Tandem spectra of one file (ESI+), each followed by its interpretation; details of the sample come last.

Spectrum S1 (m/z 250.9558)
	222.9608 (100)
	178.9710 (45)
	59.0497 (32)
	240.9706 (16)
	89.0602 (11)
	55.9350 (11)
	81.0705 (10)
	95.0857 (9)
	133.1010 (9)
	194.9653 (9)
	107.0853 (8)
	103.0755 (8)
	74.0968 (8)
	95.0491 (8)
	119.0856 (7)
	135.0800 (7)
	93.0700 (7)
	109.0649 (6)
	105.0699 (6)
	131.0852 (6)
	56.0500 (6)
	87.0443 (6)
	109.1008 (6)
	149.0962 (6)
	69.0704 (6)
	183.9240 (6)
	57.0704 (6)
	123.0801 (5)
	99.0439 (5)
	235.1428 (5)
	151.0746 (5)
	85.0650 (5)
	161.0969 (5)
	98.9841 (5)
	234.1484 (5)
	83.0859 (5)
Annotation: Reads as inorganic or metal-containing ion. This scan alone may not settle the call. RT = 1.5 min

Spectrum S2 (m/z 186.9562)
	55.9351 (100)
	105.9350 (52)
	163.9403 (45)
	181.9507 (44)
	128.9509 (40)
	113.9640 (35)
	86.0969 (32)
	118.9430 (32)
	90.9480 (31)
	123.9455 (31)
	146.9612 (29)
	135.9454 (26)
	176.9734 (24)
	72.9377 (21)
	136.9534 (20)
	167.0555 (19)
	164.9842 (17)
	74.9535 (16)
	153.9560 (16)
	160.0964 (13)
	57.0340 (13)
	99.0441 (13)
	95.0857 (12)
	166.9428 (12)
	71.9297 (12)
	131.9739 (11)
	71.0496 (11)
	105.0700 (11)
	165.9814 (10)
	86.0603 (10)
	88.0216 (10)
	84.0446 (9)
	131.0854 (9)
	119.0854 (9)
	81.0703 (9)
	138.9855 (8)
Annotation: Reads as inorganic or metal-containing ion. RT = 1.5 min

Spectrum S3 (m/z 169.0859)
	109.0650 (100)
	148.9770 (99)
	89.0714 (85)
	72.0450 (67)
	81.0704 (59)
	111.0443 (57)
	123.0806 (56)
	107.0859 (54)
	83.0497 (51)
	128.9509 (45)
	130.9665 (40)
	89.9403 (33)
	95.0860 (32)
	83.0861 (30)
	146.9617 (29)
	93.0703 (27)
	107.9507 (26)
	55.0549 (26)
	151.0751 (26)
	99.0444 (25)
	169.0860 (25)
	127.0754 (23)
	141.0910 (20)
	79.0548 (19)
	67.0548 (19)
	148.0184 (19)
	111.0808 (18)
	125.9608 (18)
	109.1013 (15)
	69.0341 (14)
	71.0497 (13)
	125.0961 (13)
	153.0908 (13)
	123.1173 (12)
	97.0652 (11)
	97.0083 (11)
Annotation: Ion C9H13O3+, likely [M+H]+ of C9H12O3; structure open. RT = 1.6 min.
Peak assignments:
- 169.0860 = precursor
- 151.0751 = C9H11O2+ (loss of H2O)
- 141.0910 = C8H13O2+ (loss of CO)
- 127.0754 = C7H11O2+ (loss of C2H2O)
- 125.0961 = C8H13O+ (loss of CO2)
- 123.0806 = C8H11O+ (loss of CH2O2)
- 111.0808 = C7H11O+ (loss of C2H2O2)
- 111.0443 = C6H7O2+ (loss of C3H6O)
- 109.0650 = C7H9O+ (loss of C2H4O2)
- 107.0859 = C8H11+ (loss of CH2O3)
- 99.0444 = C5H7O2+ (loss of C4H6O)
- 97.0652 = C6H9O+ (loss of C3H4O2)
- 95.0860 = C7H11+ (loss of C2H2O3)
- 93.0703 = C7H9+ (loss of C2H4O3)
- 83.0861 = C6H11+ (loss of C3H2O3)
- 83.0497 = C5H7O+ (loss of C4H6O2)
- 81.0704 = C6H9+ (loss of C3H4O3)
- 79.0548 = C6H7+ (loss of C3H6O3)
- 71.0497 = C4H7O+ (loss of C5H6O2)
- 69.0341 = C4H5O+
- 67.0548 = C5H7+
- 55.0549 = C4H7+

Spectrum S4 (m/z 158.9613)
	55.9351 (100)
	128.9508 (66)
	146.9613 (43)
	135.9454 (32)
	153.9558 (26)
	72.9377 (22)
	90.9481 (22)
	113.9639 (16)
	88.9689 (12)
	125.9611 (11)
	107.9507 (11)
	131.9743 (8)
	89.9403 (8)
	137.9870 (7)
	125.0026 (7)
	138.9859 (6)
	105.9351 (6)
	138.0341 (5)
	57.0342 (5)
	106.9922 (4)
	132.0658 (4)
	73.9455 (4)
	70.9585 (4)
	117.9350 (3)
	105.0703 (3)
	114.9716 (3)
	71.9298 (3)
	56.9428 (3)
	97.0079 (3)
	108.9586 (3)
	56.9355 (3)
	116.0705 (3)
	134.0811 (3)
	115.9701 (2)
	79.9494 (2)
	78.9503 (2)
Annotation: Reads as inorganic or metal-containing ion. RT = 1.6 min

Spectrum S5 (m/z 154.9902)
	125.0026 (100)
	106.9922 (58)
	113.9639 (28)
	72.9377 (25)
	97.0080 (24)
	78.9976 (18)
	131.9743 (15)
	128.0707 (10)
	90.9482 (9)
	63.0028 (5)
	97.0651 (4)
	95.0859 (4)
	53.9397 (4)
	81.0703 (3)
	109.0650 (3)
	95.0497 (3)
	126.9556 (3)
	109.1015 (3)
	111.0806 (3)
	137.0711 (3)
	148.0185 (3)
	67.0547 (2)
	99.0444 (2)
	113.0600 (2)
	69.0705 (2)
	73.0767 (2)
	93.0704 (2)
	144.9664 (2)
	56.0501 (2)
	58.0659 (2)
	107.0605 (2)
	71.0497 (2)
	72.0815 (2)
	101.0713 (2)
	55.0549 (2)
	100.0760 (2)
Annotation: Probably not a sample metabolite as such: iron adduct ion, FeC4H7N2O+. This scan alone may not settle the call. RT = 1.6 min

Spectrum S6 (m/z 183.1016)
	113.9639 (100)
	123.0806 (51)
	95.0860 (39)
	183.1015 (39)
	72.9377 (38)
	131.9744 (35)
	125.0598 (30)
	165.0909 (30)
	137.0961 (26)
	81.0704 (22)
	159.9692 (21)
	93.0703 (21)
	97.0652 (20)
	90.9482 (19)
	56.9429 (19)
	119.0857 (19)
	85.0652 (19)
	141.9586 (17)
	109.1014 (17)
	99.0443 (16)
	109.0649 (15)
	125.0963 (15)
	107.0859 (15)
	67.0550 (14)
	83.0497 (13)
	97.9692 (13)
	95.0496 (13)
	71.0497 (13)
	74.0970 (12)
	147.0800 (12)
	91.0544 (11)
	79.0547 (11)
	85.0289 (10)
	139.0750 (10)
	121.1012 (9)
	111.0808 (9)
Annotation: Ion C10H15O3+, likely [M+H]+ of C10H14O3; structure open. RT = 1.6 min.
Peak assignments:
- 183.1015 = precursor
- 165.0909 = C10H13O2+ (loss of H2O)
- 147.0800 = C10H11O+ (loss of 2 H2O)
- 139.0750 = C8H11O2+ (loss of C2H4O)
- 137.0961 = C9H13O+ (loss of CH2O2)
- 125.0963 = C8H13O+ (loss of C2H2O2)
- 125.0598 = C7H9O2+ (loss of C3H6O)
- 123.0806 = C8H11O+ (loss of C2H4O2)
- 119.0857 = C9H11+ (loss of CH2O2 + H2O)
- 111.0808 = C7H11O+ (loss of C3H4O2)
- 109.1014 = C8H13+ (loss of C2H2O3)
- 109.0649 = C7H9O+ (loss of C3H6O2)
- 107.0859 = C8H11+ (loss of C2H4O3)
- 99.0443 = C5H7O2+ (loss of C5H8O)
- 97.0652 = C6H9O+ (loss of C4H6O2)
- 95.0860 = C7H11+ (loss of C3H4O3)
- 95.0496 = C6H7O+ (loss of C4H8O2)
- 93.0703 = C7H9+ (loss of C3H6O3)
- 91.0544 = C7H7+ (loss of C3H8O3)
- 85.0652 = C5H9O+ (loss of C5H6O2)
- 85.0289 = C4H5O2+ (loss of C6H10O)
- 83.0497 = C5H7O+
- 81.0704 = C6H9+
- 79.0547 = C6H7+
- 71.0497 = C4H7O+
- 67.0550 = C5H7+

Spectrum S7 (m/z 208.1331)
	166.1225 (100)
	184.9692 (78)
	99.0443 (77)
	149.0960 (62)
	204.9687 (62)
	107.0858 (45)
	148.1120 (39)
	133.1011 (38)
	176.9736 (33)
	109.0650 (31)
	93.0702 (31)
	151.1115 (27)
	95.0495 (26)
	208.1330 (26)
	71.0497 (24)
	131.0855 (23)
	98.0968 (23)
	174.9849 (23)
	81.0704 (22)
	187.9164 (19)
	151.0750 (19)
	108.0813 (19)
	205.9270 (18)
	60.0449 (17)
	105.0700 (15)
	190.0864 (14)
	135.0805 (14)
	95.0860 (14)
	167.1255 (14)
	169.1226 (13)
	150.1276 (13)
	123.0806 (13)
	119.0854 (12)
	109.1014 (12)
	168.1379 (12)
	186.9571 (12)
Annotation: Best ion formula, uncertain: C12H18NO2+. RT = 1.6 min.
Peak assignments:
- 208.1330 = precursor
- 169.1226 = C10H17O2+ (loss of C2HN)
- 166.1225 = C10H16NO+ (loss of C2H2O)
- 151.1115 = C10H15O+ (loss of C2H3NO)
- 151.0750 = C9H11O2+ (loss of C3H7N)
- 150.1276 = C10H16N+ (loss of C2H2O2)
- 149.0960 = C10H13O+ (loss of C2H5NO)
- 148.1120 = C10H14N+ (loss of C2H4O2)
- 135.0805 = C9H11O+ (loss of C3H7NO)
- 123.0806 = C8H11O+ (loss of C4H7NO)
- 119.0854 = C9H11+ (loss of C3H7NO2)
- 109.1014 = C8H13+ (loss of C4H5NO2)
- 109.0650 = C7H9O+ (loss of C5H9NO)
- 108.0813 = C7H10N+
- 107.0858 = C8H11+
- 105.0700 = C8H9+
- 99.0443 = C5H7O2+
- 98.0968 = C6H12N+
- 95.0860 = C7H11+
- 95.0495 = C6H7O+
- 93.0702 = C7H9+
- 81.0704 = C6H9+
- 71.0497 = C4H7O+
- 60.0449 = C2H6NO+

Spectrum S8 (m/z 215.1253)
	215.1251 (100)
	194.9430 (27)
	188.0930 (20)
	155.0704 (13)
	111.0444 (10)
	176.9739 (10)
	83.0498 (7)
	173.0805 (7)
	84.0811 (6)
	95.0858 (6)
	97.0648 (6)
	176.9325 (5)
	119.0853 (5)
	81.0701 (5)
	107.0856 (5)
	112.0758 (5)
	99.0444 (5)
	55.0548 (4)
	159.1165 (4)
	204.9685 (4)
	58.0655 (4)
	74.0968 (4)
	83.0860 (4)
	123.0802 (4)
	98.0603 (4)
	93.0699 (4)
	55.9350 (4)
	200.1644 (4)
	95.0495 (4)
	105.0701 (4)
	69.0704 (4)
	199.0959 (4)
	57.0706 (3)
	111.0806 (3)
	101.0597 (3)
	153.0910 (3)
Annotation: Small ions: 155.0704 C8H11O3+, 84.0811 C5H10N+, 74.0968 C4H12N+, 58.0655 C3H8N+. No formula scored well. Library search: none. RT = 1.6 min

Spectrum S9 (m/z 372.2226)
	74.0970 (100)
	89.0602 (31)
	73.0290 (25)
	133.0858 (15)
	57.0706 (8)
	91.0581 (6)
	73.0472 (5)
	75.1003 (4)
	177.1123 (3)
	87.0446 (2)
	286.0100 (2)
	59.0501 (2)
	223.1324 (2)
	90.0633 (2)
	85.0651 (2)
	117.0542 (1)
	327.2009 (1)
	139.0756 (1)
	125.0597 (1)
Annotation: Best ion formula, uncertain: C15H34NO9+. RT = 1.6 min.
Peak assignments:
- 89.0602 = C4H9O2+
- 73.0290 = C3H5O2+
- 57.0706 = C4H9+

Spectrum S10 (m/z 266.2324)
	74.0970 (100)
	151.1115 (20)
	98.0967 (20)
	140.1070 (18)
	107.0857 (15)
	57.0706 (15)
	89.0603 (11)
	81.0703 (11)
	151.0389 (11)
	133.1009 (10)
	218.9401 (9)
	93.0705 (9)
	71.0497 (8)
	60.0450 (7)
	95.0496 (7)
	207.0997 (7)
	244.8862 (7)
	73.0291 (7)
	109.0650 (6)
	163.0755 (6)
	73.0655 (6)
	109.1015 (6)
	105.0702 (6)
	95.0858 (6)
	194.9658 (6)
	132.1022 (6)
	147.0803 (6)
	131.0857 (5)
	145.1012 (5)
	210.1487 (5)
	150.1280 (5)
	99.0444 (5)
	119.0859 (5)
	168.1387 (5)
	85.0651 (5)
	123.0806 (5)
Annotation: Small ions: 74.0970 C4H12N+. No formula scored well. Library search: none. RT = 1.6 min

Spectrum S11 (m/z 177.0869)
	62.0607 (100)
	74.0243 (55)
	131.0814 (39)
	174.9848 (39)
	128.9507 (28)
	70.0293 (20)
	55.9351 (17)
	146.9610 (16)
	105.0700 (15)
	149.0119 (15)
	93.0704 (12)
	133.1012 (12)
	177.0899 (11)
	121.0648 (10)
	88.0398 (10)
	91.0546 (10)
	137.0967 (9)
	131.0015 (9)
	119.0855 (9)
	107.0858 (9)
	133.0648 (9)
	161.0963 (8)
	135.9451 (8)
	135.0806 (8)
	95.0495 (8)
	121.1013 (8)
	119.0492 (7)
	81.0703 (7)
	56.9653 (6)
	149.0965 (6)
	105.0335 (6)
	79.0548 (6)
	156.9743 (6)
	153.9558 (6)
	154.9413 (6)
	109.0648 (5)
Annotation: Ion C6H13N2O4+, likely [M+H]+ of C6H12N2O4; structure open. RT = 1.6 min.
Peak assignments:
- 88.0398 = C3H6NO2+ (loss of C3H7NO2)
- 74.0243 = C2H4NO2+
- 70.0293 = C3H4NO+
- 62.0607 = C2H8NO+

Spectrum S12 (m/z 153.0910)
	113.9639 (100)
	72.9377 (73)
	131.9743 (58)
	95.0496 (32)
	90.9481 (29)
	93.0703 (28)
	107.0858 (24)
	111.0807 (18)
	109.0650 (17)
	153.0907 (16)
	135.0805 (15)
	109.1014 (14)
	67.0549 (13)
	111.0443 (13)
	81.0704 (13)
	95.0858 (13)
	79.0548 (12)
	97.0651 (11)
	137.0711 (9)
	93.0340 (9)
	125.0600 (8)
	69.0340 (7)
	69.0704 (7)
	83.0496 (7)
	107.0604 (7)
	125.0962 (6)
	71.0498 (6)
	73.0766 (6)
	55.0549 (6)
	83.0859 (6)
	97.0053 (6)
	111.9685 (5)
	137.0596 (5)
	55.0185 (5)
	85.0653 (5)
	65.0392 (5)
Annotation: Ion C9H13O2+, likely [M+H]+ of C9H12O2; structure open. Some main peaks are unassigned, so the spectrum may be mixed. RT = 1.6 min

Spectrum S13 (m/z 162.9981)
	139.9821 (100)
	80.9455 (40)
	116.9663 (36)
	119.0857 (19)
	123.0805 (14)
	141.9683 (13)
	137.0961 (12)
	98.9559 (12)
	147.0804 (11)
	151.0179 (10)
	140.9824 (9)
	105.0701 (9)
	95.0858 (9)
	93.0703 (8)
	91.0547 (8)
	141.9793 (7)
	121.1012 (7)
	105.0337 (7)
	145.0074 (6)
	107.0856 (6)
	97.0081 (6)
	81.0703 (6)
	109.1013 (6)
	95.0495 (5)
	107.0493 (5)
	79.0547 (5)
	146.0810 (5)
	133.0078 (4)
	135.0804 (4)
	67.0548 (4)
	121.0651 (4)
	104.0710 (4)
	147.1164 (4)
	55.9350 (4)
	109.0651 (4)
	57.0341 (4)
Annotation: Reads as inorganic or metal-containing ion. This scan alone may not settle the call. RT = 1.6 min

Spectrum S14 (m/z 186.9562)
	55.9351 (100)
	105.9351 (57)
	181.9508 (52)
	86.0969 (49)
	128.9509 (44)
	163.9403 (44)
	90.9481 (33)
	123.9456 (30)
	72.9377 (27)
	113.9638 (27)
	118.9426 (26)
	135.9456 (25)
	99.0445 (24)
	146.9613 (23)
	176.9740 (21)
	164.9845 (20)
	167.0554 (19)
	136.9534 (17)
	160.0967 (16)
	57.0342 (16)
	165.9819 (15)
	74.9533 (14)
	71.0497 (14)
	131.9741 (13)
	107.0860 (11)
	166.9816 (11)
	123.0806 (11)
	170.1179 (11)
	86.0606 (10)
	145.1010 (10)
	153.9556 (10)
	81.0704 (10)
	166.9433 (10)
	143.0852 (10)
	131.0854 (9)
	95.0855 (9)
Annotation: Reads as inorganic or metal-containing ion. RT = 1.6 min

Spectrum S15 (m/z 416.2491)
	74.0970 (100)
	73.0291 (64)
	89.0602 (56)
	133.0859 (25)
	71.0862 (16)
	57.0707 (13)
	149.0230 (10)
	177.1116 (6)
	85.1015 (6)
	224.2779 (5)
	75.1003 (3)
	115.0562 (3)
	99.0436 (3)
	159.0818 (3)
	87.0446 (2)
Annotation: Best ion formula, uncertain: C17H38NO10+. RT = 1.6 min.
Peak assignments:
- 177.1116 = C8H17O4+
- 149.0230 = C8H5O3+
- 89.0602 = C4H9O2+
- 85.1015 = C6H13+
- 73.0291 = C3H5O2+
- 71.0862 = C5H11+
- 57.0707 = C4H9+

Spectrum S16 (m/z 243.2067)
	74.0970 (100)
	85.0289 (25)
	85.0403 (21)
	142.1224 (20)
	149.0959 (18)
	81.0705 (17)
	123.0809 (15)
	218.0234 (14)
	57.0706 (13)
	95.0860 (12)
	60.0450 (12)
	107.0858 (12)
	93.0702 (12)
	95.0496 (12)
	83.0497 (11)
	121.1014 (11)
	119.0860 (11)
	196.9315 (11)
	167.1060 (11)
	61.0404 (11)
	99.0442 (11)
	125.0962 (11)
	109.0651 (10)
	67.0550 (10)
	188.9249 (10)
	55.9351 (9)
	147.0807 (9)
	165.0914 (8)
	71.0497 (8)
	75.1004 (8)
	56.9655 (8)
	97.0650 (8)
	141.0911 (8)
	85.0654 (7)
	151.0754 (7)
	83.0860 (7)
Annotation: Best ion formula, uncertain: C13H27N2O2+. This ion alone may not settle the call. RT = 1.6 min.
Peak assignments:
- 142.1224 = C8H16NO+
- 141.0911 = C8H13O2+
- 125.0962 = C8H13O+
- 123.0809 = C8H11O+
- 119.0860 = C9H11+
- 109.0651 = C7H9O+
- 107.0858 = C8H11+
- 99.0442 = C5H7O2+
- 97.0650 = C6H9O+
- 95.0860 = C7H11+
- 95.0496 = C6H7O+
- 93.0702 = C7H9+
- 85.0654 = C5H9O+
- 85.0403 = C3H5N2O+
- 85.0289 = C4H5O2+
- 83.0860 = C6H11+
- 83.0497 = C5H7O+
- 81.0705 = C6H9+
- 74.0970 = C4H12N+
- 71.0497 = C4H7O+
- 67.0550 = C5H7+
- 60.0450 = C2H6NO+
- 57.0706 = C4H9+

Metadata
Source given for the study: environmental samples
Acquired on: Q Exactive HF
Preparation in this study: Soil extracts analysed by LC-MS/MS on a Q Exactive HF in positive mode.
Method: positive mode LC-MS/MS, Q Exactive HF
Setting: forest
Material: forest soil
Dataset: Tuebingen Forest Soil Meta-Metabolome
